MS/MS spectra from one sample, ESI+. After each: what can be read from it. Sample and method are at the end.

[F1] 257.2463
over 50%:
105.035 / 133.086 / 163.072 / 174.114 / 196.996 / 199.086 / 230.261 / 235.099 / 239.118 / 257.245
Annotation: Best ion formula, uncertain: C16H33O2+. A better scan would help confirm this. Some main peaks are unassigned, so the spectrum may be mixed. Observed at 450 s.

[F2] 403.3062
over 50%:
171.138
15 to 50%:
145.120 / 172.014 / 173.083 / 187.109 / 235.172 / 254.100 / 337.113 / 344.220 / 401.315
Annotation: Best ion formula, uncertain: C22H43O6+. A better scan would help confirm this. Some main peaks are unassigned, so the spectrum may be mixed. Observed at 454 s.

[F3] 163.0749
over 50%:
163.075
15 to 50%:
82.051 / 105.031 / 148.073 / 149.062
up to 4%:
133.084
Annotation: Ion formula C10H11O2+; adduct and structure open. A better scan would help confirm this. Observed at 454 s.

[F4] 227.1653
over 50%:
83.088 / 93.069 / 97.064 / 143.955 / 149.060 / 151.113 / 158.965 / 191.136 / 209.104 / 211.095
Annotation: Small ions: 151.113 C10H15O+. Observed at 456 s.

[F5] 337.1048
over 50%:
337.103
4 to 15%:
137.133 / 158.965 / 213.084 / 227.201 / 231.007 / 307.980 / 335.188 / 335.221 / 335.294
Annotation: Best ion formula, uncertain: C18H18NaO5+. Another ion of the same compound would help confirm this. Observed at 459 s.

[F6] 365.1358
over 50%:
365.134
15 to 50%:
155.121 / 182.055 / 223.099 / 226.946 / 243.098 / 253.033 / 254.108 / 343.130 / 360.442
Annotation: Ion formula C20H22NaO5+; adduct and structure open. Another ion of the same compound would help confirm this. Observed at 462 s.

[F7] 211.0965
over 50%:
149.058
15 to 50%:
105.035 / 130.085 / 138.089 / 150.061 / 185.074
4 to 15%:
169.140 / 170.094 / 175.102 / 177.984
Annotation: Best ion formula, uncertain: C11H15O4+. Observed at 463 s.

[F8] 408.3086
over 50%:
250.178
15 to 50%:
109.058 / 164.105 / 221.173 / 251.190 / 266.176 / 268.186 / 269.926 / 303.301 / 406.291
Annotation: Unassigned. Observed at 465 s.

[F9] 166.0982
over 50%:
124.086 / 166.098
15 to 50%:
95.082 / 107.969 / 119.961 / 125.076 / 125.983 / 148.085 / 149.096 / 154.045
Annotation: Best ion formula, uncertain: C8H12N3O+. A better scan would help confirm this. Observed at 467 s.

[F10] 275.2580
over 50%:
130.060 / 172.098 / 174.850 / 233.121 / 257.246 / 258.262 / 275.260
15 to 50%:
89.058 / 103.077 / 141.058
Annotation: Best ion formula, uncertain: C16H35O3+. A better scan would help confirm this. Some main peaks are unassigned, so the spectrum may be mixed. Observed at 468 s.

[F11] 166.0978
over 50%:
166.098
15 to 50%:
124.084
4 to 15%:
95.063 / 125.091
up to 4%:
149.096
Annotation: Best ion formula, uncertain: C8H12N3O+. A better scan would help confirm this. Observed at 470 s.

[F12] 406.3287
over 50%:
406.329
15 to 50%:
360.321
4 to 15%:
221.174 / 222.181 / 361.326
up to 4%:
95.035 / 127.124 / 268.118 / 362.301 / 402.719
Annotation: Best ion formula, uncertain: C23H45NNaO3+. Another ion of the same compound would help confirm this. Observed at 472 s.

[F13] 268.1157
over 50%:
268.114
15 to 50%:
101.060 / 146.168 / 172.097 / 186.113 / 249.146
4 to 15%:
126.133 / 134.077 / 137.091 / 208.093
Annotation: Losses from the precursor: C2H4O2 to 208.093. Observed at 473 s.

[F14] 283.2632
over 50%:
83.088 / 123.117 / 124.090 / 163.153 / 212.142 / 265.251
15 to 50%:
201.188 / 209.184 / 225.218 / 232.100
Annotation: Best ion formula, uncertain: C18H35O2+. Some main peaks are unassigned, so the spectrum may be mixed. Observed at 475 s.

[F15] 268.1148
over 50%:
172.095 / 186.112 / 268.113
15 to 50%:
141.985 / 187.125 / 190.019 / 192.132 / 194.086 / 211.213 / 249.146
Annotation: No confident match or formula. Observed at 476 s.

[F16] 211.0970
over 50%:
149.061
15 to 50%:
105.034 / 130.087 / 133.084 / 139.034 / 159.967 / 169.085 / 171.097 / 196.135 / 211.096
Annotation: Best ion formula, uncertain: C11H15O4+. This spectrum alone may not be enough to confirm it. Some main peaks are unassigned, so the spectrum may be mixed. Observed at 478 s.

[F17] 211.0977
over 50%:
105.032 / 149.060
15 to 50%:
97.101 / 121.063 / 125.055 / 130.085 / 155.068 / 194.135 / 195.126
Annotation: Best ion formula, uncertain: C11H15O4+. Observed at 479 s.

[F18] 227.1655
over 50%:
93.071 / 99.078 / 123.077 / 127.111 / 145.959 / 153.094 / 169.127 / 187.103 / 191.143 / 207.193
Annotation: Losses from the precursor: 2 H2O to 191.143. Small ions: 93.071 C7H9+. Observed at 479 s.

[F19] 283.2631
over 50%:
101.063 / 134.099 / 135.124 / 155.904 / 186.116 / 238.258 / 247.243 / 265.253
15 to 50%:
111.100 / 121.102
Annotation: Ion formula C18H35O2+; adduct and structure open. Some main peaks are unassigned, so the spectrum may be mixed. Observed at 480 s.

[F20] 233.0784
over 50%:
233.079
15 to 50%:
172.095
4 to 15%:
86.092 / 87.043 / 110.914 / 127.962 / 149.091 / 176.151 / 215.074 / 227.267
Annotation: Small ions: 87.043 C4H7O2+. Observed at 481 s.

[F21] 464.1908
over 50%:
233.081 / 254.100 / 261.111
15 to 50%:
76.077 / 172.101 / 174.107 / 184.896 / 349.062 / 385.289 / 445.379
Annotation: Losses from the precursor: C8H13NO5 to 261.111. Small ions: 76.077 C3H10NO+. Observed at 482 s.

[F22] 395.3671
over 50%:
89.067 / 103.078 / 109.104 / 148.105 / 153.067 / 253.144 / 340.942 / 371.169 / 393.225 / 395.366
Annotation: Best ion formula, uncertain: C29H47+. A better scan would help confirm this. Some main peaks are unassigned, so the spectrum may be mixed. Observed at 482 s.

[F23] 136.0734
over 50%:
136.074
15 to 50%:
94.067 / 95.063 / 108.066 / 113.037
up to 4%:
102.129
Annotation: Best ion formula, uncertain: C6H11NNaO+. A better scan would help confirm this. Observed at 485 s.

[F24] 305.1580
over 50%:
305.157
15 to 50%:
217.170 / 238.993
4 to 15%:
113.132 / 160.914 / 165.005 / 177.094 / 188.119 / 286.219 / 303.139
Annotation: Small ions: 113.132 C8H17+. Observed at 485 s.

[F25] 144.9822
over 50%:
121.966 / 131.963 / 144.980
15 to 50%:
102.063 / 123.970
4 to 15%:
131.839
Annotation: Probably not a sample metabolite as such: iron adduct ion, FeC3H7NO2+. A better scan would help confirm this. Confidence 0.91. Observed at 491 s.

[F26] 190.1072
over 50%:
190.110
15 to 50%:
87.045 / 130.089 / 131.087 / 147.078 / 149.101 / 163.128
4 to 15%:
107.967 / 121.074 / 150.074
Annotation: Small ions: 87.045 C4H7O2+. Observed at 493 s.

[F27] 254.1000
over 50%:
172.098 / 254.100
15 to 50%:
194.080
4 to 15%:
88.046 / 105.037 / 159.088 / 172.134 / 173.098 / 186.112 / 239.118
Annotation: Ion C10H17NNaO5+, likely [M+Na]+ of C10H17NO5; structure open. A better scan would help confirm this. Confidence 0.82. Observed at 494 s.
Candidates for C10H17NO5 [M+Na]+, with the chance of each: 2-[acetyl(2-acetyloxyethyl)amino]ethyl acetate, CC(=O)OCCN(CCOC(C)=O)C(C)=O, p=0.43; none of these, p=0.57
Assigned peaks: 172.098 C8H14NO3+ (C2H3NaO2 lost); 186.112 C9H16NO3+ (CHNaO2 lost); 254.100 C10H17NNaO5+ precursor

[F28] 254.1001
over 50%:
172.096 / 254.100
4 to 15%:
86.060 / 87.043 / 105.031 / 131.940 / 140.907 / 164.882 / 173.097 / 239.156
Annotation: Ion C10H17NNaO5+, likely [M+Na]+ of C10H17NO5; structure open. Likely class: Carboxylic acids and derivatives. A better scan would help confirm this. Confidence 0.86. Observed at 495 s.
Candidates for C10H17NO5 [M+Na]+, with the chance of each: 2-[acetyl(2-acetyloxyethyl)amino]ethyl acetate, CC(=O)OCCN(CCOC(C)=O)C(C)=O, p=0.43; none of these, p=0.57
Assigned peaks: 86.060 C4H8NO+; 87.043 C4H7O2+; 105.031 C5H6NaO+; 172.096 C8H14NO3+ (C2H3NaO2 lost); 254.100 C10H17NNaO5+ precursor

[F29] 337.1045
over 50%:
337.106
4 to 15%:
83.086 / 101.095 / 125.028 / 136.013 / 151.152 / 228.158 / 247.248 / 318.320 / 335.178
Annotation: Best ion formula, uncertain: C18H18NaO5+. Another ion of the same compound would help confirm this. Observed at 496 s.

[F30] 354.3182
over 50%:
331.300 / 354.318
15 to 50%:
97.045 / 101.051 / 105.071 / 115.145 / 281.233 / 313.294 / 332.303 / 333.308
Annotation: No annotation. Observed at 496 s.

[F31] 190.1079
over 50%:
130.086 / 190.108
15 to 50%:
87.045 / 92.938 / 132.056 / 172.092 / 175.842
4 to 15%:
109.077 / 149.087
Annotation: Ion formula C8H16NO4+; adduct and structure open. Observed at 498 s.

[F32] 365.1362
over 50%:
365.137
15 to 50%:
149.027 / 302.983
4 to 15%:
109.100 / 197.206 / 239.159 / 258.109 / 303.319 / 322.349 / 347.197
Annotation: Ion formula C20H22NaO5+; adduct and structure open. Another ion of the same compound would help confirm this. Some main peaks are unassigned, so the spectrum may be mixed. Observed at 499 s.

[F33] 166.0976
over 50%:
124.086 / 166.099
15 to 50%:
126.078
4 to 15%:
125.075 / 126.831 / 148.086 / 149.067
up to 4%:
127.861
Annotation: Ion C8H12N3O+, likely [M+H]+ of C8H11N3O; structure open. Confidence 0.82. Observed at 501 s.
Candidates for C8H11N3O [M+H]+, with the chance of each: N-(2,4-diaminophenyl)acetamide, CC(=O)Nc1ccc(N)cc1N, p=0.10; CC(=O)Nc1c(N)cccc1N (in silico), p=0.06; CC(=O)Nc1cc(C)cc(N)n1 (in silico), p=0.03; none of these, p=0.81
Assigned peaks: 124.086 C6H10N3+ (C2H2O lost); 148.086 C8H10N3+ (H2O lost); 166.099 C8H12N3O+ precursor

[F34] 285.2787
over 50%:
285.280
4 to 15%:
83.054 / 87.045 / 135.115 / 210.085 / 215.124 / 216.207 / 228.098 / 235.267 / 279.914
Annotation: Best ion formula, uncertain: C18H37O2+. Observed at 502 s.

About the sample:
Species: Homo sapiens
Instrument: maXis (Bruker Daltonics maXis series)
Preparation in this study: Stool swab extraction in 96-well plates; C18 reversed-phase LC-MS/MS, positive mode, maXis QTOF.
Material: human stool
Data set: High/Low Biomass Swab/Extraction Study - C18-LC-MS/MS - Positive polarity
Tags: HighBiomass, LowBiomass
